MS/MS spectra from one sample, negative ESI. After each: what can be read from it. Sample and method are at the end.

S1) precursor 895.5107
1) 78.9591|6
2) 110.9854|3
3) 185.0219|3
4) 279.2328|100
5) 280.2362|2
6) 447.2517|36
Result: Best ion formula, uncertain: C44H81O14P2-. Energy setting: 27.5.
Assigned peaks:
447.2517 C22H40O7P-
279.2328 C18H31O2-
78.9591 O3P-

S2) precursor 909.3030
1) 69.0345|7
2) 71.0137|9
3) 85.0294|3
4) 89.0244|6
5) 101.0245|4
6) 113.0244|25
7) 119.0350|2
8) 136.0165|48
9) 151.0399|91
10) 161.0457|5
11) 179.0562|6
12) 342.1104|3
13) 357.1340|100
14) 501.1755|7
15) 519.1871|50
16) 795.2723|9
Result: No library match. Formula: undetermined. Small ions: 161.0457 C6H9O5-, 113.0244 C5H5O3-, 89.0244 C3H5O3-, 71.0137 C3H3O2-, 69.0345 C4H5O-. Possible markers: 113.0244 (hexuronic acid or hexose fragment). Energy setting: 27.5.

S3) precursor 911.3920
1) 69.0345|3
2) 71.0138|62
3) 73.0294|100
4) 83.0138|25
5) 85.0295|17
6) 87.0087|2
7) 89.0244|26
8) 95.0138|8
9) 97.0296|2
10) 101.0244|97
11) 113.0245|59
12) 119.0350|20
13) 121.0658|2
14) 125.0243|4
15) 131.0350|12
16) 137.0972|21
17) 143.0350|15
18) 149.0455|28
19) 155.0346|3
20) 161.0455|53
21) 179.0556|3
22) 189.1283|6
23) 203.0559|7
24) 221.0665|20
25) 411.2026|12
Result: Best ion formula, uncertain: C44H63O20-. Energy setting: 27.5.
Possible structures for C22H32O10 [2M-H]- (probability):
CC1=CC(=O)CC(C)(C)C1C=CC(C)OC1OC(COC(=O)CC(=O)O)C(O)C(O)C1O (in silico), p=0.18
something else, p=0.82
Assigned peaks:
411.2026 C21H31O8-
221.0665 C8H13O7-
203.0559 C8H11O6-
189.1283 C13H17O-
161.0455 C6H9O5-
149.0455 C5H9O5-
143.0350 C6H7O4-
137.0972 C9H13O-
131.0350 C5H7O4-
125.0243 C6H5O3-
119.0350 C4H7O4-
113.0245 C5H5O3-
101.0244 C4H5O3-
95.0138 C5H3O2-
89.0244 C3H5O3-
85.0295 C4H5O2-
83.0138 C4H3O2-
73.0294 C3H5O2-
71.0138 C3H3O2-

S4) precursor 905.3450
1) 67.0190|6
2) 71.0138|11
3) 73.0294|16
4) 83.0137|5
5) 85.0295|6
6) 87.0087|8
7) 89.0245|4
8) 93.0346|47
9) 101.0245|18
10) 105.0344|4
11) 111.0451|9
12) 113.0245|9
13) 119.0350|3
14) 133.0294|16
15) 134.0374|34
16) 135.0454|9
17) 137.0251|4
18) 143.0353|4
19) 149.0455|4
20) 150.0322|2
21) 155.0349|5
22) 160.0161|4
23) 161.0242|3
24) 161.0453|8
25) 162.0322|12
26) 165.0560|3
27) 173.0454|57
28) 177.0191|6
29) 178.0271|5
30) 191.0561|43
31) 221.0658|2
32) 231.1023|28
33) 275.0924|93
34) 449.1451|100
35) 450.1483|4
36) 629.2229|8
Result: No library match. Formula: undetermined. Small ions: 155.0349 C7H7O4-, 113.0245 C5H5O3-, 111.0451 C6H7O2-, 101.0245 C4H5O3-, 93.0346 C6H5O-, 87.0087 C3H3O3-, 85.0295 C4H5O2-, 73.0294 C3H5O2-, 71.0138 C3H3O2-, 67.0190 C4H3O-. Possible markers: 93.0346 (phenolate). Energy setting: 27.5.

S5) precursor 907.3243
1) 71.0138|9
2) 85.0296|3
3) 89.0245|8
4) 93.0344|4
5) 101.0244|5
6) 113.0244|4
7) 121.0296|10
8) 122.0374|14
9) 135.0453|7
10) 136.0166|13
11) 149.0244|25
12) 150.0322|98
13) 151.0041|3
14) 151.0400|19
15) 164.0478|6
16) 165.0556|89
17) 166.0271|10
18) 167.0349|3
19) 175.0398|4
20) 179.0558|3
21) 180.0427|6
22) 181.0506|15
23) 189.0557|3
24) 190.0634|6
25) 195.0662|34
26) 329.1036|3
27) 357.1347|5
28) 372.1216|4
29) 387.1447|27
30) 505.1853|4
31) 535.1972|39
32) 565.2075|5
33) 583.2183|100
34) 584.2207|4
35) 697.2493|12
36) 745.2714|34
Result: Tentatively COc1cc(C(O)C(CO)Oc2c(OC)cc(C3OCC4C(c5ccc(OC6OC(CO)C(O)C(O)C6O)c(OC)c5)OCC34)cc2OC)ccc1OC1OC(CO)C(O)C(O)C1O or a related isomer (C43H56O21, [M-H]-). Energy setting: 27.5.
Possible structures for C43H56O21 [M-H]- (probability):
COc1cc(C(O)C(CO)Oc2c(OC)cc(C3OCC4C(c5ccc(OC6OC(CO)C(O)C(O)C6O)c(OC)c5)OCC34)cc2OC)ccc1OC1OC(CO)C(O)C(O)C1O, p=0.20
COc1cc(C2OCC3C(c4cc(OC)c(O)c(C(CO)C(O)c5cc(OC)c(OC6OC(CO)C(O)C(O)C6O)c(OC)c5)c4)OCC23)ccc1OC1OC(CO)C(O)C(O)C1O, p=0.09
something else, p=0.71
Assigned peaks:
745.2714 C37H45O16- (C6H10O5 lost)
697.2493 C36H41O14-
583.2183 C31H35O11-
565.2075 C31H33O10-
535.1972 C30H31O9-
387.1447 C21H23O7-
357.1347 C20H21O6-
195.0662 C10H11O4-
181.0506 C9H9O4-
175.0398 C10H7O3-
166.0271 C8H6O4-•
165.0556 C9H9O3-
151.0400 C8H7O3-
150.0322 C8H6O3-•
149.0244 C8H5O3-
136.0166 C7H4O3-•
135.0453 C8H7O2-
122.0374 C7H6O2-•
121.0296 C7H5O2-
101.0244 C4H5O3-
93.0344 C6H5O-
89.0245 C3H5O3-
71.0138 C3H3O2-

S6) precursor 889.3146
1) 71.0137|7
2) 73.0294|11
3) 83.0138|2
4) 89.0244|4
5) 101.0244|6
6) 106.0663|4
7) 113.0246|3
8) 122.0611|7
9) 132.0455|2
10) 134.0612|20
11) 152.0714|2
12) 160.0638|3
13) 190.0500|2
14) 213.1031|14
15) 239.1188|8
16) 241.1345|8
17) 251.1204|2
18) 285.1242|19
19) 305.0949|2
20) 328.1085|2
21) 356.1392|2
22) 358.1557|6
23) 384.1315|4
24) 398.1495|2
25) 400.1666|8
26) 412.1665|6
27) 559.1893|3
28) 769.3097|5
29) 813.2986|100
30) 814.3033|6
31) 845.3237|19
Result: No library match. Formula: undetermined. Neutral losses: CO2 to 845.3237. Small ions: 122.0611 C7H8NO-, 101.0244 C4H5O3-, 73.0294 C3H5O2-, 71.0137 C3H3O2-. Energy setting: 27.5.

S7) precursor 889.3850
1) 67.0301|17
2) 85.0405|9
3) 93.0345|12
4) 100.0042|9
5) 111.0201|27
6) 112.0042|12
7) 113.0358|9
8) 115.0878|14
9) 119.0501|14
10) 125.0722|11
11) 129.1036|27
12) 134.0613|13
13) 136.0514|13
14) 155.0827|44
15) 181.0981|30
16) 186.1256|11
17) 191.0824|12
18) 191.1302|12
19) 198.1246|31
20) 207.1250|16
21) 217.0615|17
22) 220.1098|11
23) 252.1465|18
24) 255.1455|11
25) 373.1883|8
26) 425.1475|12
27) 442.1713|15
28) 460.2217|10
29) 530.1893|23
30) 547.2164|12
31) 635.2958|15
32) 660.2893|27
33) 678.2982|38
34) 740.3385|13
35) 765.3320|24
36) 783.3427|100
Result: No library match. Formula: undetermined. Small ions: 155.0827 C7H11N2O2-, 129.1036 C6H13N2O-, 125.0722 C6H9N2O-, 115.0878 C5H11N2O-, 113.0358 C4H5N2O2-, 112.0042 C4H2NO3-, 111.0201 C4H3N2O2-, 100.0042 C3H2NO3-, 93.0345 C6H5O-, 85.0405 C3H5N2O-, 67.0301 C3H3N2-. Energy setting: 27.5.

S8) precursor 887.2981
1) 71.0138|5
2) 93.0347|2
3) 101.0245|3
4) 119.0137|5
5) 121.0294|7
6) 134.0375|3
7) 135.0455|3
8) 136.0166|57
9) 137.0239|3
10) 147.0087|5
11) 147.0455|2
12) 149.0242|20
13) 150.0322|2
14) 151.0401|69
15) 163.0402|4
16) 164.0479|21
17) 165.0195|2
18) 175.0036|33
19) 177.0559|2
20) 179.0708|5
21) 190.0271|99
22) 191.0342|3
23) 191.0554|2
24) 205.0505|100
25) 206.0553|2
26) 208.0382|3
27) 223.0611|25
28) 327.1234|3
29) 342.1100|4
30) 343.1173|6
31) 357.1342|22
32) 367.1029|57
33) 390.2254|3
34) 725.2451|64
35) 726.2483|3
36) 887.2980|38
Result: Best ion formula, uncertain: C43H51O20-. Energy setting: 27.5.
Assigned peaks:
887.2980 C43H51O20- (precursor)
725.2451 C37H41O15- (C6H10O5 lost)
367.1029 C17H19O9-
357.1342 C20H21O6-
223.0611 C11H11O5-
205.0505 C11H9O4-
190.0271 C10H6O4-•
179.0708 C10H11O3-
164.0479 C9H8O3-•
163.0402 C9H7O3-
151.0401 C8H7O3-
149.0242 C8H5O3-
136.0166 C7H4O3-•
121.0294 C7H5O2-
71.0138 C3H3O2-

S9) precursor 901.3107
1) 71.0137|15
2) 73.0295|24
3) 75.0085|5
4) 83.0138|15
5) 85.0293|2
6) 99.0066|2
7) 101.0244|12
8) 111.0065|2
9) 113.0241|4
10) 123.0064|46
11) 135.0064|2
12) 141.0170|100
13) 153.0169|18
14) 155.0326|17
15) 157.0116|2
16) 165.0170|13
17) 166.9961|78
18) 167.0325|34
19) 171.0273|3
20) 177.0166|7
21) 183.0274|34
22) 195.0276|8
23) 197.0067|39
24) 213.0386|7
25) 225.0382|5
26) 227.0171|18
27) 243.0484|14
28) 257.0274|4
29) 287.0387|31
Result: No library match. Formula: undetermined. Small ions: 101.0244 C4H5O3-, 83.0138 C4H3O2-, 73.0295 C3H5O2-, 71.0137 C3H3O2-. Energy setting: 27.5.

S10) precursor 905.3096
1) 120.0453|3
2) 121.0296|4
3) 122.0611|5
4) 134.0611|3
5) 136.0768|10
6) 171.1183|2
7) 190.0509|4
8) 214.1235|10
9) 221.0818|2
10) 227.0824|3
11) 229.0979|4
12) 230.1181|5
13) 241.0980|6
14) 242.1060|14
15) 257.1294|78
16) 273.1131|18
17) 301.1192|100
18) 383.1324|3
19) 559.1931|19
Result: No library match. Formula: undetermined. Small ions: 136.0768 C8H10NO-, 122.0611 C7H8NO-. Energy setting: 27.5.

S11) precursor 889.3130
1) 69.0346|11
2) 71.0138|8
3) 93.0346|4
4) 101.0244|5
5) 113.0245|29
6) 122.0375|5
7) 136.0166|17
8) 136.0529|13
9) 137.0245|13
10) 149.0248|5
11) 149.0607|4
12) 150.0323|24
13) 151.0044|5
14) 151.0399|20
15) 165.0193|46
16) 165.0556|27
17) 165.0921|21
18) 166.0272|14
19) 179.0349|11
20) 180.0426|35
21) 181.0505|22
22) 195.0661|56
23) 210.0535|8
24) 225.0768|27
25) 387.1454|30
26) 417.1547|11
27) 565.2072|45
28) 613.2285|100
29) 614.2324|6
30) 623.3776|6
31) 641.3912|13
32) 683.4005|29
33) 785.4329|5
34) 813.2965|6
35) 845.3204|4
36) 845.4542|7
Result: Best ion formula, uncertain: C43H53O20-. Energy setting: 27.5.
Assigned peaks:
813.2965 C41H49O17- (C2H4O3 lost)
613.2285 C32H37O12-
565.2072 C31H33O10-
417.1547 C22H25O8-
387.1454 C21H23O7-
225.0768 C11H13O5-
195.0661 C10H11O4-
181.0505 C9H9O4-
180.0426 C9H8O4-•
179.0349 C9H7O4-
166.0272 C8H6O4-•
165.0921 C10H13O2-
165.0556 C9H9O3-
165.0193 C8H5O4-
151.0399 C8H7O3-
150.0323 C8H6O3-•
149.0607 C9H9O2-
149.0248 C8H5O3-
137.0245 C7H5O3-
136.0529 C8H8O2-•
136.0166 C7H4O3-•
113.0245 C5H5O3-
101.0244 C4H5O3-
93.0346 C6H5O-
71.0138 C3H3O2-
69.0346 C4H5O-

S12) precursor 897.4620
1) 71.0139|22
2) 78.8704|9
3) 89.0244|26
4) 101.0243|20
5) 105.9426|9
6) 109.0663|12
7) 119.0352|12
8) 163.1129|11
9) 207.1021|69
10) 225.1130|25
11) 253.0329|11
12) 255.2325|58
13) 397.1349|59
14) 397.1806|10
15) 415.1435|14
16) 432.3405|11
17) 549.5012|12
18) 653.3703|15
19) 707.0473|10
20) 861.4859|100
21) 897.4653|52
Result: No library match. Formula: undetermined. Neutral losses: HCl to 861.4859. Small ions: 163.1129 C11H15O-, 119.0352 C4H7O4-, 109.0663 C7H9O-, 101.0243 C4H5O3-, 89.0244 C3H5O3-, 71.0139 C3H3O2-. Possible markers: 89.0244 (lactate). Energy setting: 27.5.

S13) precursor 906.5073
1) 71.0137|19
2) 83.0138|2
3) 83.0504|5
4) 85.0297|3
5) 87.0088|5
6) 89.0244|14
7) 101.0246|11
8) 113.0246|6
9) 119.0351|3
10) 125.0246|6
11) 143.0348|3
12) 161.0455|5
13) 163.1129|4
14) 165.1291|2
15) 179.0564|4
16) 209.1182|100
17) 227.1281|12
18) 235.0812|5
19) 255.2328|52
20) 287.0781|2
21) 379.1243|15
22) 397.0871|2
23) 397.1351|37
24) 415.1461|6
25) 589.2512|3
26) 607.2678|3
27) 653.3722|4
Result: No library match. Formula: undetermined. Small ions: 125.0246 C6H5O3-, 113.0246 C5H5O3-, 101.0246 C4H5O3-, 89.0244 C3H5O3-, 83.0504 C5H7O-, 71.0137 C3H3O2-. Energy setting: 27.5.

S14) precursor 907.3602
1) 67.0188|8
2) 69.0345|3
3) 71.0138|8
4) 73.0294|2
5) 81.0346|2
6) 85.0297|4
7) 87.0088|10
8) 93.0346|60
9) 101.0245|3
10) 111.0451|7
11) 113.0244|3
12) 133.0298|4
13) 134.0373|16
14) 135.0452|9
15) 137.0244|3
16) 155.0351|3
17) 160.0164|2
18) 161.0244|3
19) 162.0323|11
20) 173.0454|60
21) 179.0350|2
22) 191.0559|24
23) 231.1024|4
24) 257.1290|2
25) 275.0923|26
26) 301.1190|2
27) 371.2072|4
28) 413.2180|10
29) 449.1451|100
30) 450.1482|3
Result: Best ion formula, uncertain: C44H59O20-. Energy setting: 27.5.
Assigned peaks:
449.1451 C22H25O10-
413.2180 C21H33O8-
275.0923 C15H15O5-
231.1024 C14H15O3-
191.0559 C7H11O6-
173.0454 C7H9O5-
162.0323 C9H6O3-•
135.0452 C8H7O2-
134.0373 C8H6O2-•
111.0451 C6H7O2-
93.0346 C6H5O-
87.0088 C3H3O3-
71.0138 C3H3O2-
67.0188 C4H3O-

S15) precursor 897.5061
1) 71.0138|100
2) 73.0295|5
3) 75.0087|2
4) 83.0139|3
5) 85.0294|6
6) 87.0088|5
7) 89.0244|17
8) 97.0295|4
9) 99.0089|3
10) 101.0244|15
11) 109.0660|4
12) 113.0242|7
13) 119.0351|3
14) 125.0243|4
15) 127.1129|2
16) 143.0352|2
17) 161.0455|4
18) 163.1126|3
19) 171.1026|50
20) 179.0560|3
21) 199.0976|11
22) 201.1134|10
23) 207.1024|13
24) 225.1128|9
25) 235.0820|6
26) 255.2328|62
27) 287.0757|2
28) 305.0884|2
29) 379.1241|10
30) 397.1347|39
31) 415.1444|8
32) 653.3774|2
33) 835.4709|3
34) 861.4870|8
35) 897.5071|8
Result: C43H77O19-; most likely C43H78O19 as [M-H]-. No structure assigned. Energy setting: 27.5.
Assigned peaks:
897.5071 C43H77O19- (precursor)
861.4870 C43H73O17- (2 H2O lost)
415.1444 C15H27O13-
397.1347 C15H25O12-
379.1241 C15H23O11-
255.2328 C16H31O2-
235.0820 C9H15O7-
225.1128 C12H17O4-
207.1024 C12H15O3-
201.1134 C10H17O4-
199.0976 C10H15O4-
171.1026 C9H15O3-
161.0455 C6H9O5-
125.0243 C6H5O3-
113.0242 C5H5O3-
109.0660 C7H9O-
101.0244 C4H5O3-
97.0295 C5H5O2-
89.0244 C3H5O3-
87.0088 C3H3O3-
85.0294 C4H5O2-
73.0295 C3H5O2-
71.0138 C3H3O2-

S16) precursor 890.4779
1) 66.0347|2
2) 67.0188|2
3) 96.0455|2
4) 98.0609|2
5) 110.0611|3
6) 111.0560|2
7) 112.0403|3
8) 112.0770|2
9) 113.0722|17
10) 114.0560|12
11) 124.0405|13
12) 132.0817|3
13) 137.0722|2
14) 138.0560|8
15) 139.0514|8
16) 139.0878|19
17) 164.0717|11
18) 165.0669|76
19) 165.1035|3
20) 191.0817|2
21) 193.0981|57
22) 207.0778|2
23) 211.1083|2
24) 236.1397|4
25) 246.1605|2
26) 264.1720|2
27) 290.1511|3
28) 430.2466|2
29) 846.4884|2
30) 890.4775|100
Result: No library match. Formula: undetermined. Small ions: 139.0878 C7H11N2O-, 139.0514 C6H7N2O2-, 138.0560 C7H8NO2-, 124.0405 C6H6NO2-, 114.0560 C5H8NO2-, 113.0722 C5H9N2O-. Energy setting: 27.5.

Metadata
Organism listed for the study: Stemona japonica
Acquired on: Q Exactive
Study: Reference metabolome of Stemona japonica, several tissues, redundant spectra removed
